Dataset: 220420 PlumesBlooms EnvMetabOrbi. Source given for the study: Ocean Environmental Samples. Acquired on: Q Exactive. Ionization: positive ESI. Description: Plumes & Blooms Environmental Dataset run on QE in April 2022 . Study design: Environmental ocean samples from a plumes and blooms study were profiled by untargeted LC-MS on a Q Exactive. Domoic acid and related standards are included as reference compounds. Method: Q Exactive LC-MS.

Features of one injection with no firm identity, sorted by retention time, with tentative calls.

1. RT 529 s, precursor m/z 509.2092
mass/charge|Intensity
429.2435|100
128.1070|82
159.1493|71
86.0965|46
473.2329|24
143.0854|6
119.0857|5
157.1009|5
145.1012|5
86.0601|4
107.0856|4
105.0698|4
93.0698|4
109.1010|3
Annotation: Neutral losses: HCl to 473.2329, HPO3 to 429.2435. Small ions: 159.1493 C8H19N2O+, 143.0854 C11H11+, 128.1070 C7H14NO+, 119.0857 C9H11+, 86.0965 C5H12N+. Formula: undetermined. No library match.

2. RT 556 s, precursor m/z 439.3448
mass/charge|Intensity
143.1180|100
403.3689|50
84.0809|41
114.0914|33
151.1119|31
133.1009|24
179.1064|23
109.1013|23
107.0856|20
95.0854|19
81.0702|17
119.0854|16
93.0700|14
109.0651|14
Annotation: Neutral losses: HCl to 403.3689. Small ions: 151.1119 C10H15O+, 143.1180 C7H15N2O+, 119.0854 C9H11+, 114.0914 C6H12NO+, 109.1013 C8H13+, 109.0651 C7H9O+, 107.0856 C8H11+, 95.0854 C7H11+, 93.0700 C7H9+, 84.0809 C5H10N+, 81.0702 C6H9+. Formula: undetermined. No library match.

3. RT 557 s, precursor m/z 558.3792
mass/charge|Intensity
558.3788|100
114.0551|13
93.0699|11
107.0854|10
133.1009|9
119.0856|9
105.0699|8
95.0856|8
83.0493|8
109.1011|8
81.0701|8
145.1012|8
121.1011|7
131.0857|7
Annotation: Tentative composition C33H52NO6+.
Assigned peaks: 558.3788 = precursor; 131.0857 = C10H11+; 121.1011 = C9H13+; 119.0856 = C9H11+; 114.0551 = C5H8NO2+; 109.1011 = C8H13+; 107.0854 = C8H11+; 105.0699 = C8H9+; 95.0856 = C7H11+; 93.0699 = C7H9+; 83.0493 = C5H7O+; 81.0701 = C6H9+

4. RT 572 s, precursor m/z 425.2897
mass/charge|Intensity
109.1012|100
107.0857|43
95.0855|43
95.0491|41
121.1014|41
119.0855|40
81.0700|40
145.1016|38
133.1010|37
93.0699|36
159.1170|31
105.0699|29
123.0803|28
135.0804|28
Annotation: Tentative composition C24H41O6+. This spectrum alone may not be enough to confirm it.
Assigned peaks: 159.1170 = C12H15+; 135.0804 = C9H11O+; 123.0803 = C8H11O+; 121.1014 = C9H13+; 119.0855 = C9H11+; 109.1012 = C8H13+; 107.0857 = C8H11+; 105.0699 = C8H9+; 95.0855 = C7H11+; 95.0491 = C6H7O+; 93.0699 = C7H9+; 81.0700 = C6H9+

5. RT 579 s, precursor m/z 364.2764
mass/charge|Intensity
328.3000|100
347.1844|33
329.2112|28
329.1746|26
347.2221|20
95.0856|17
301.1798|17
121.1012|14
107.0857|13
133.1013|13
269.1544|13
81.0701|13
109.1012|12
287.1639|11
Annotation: Neutral losses: HCl to 328.3000. Small ions: 121.1012 C9H13+, 109.1012 C8H13+, 107.0857 C8H11+, 95.0856 C7H11+, 81.0701 C6H9+. Formula: undetermined. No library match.

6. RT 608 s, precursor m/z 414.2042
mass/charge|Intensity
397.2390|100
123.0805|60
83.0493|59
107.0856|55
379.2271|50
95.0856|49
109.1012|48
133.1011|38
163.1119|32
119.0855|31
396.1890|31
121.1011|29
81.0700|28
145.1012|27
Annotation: Tentative composition C21H33ClNO5+.
Assigned peaks: 163.1119 = C11H15O+; 123.0805 = C8H11O+; 121.1011 = C9H13+; 119.0855 = C9H11+; 109.1012 = C8H13+; 107.0856 = C8H11+; 95.0856 = C7H11+; 83.0493 = C5H7O+; 81.0700 = C6H9+

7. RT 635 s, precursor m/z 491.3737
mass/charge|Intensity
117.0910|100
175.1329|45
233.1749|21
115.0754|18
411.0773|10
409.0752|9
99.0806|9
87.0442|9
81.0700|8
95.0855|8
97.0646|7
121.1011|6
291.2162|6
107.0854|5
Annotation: Candidate ion formulas, none certain: C30H51O5+ (91% of fragment height). If C30H51O5+: fragment formulas: 291.2162 C15H31O5+, 233.1749 C12H25O4+, 175.1329 C9H19O3+, 121.1011 C9H13+, 117.0910 C6H13O2+, 115.0754 C6H11O2+, 107.0854 C8H11+, 99.0806 C6H11O+, 97.0646 C6H9O+, 95.0855 C7H11+, 87.0442 C4H7O2+, 81.0700 C6H9+. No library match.

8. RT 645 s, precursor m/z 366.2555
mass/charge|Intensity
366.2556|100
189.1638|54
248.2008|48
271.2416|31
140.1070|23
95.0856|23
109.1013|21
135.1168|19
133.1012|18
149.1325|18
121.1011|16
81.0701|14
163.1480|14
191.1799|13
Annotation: Tentative composition C22H37ClNO+.
Candidates for C22H36ClNO [M+H]+, with the chance of each: Arachidonyl-2'-chloroethylamide, CCCCCC=CCC=CCC=CCC=CCCCC(=O)NCCCl, p=0.45; other, p=0.55
Assigned peaks: 366.2556 = precursor; 271.2416 = C20H31+ (C2H6ClNO lost); 248.2008 = C16H26NO+ (C6H11Cl lost); 191.1799 = C14H23+ (C8H14ClNO lost); 189.1638 = C14H21+ (C8H16ClNO lost); 163.1480 = C12H19+; 149.1325 = C11H17+; 140.1070 = C8H14NO+; 135.1168 = C10H15+; 121.1011 = C9H13+; 109.1013 = C8H13+; 95.0856 = C7H11+; 81.0701 = C6H9+
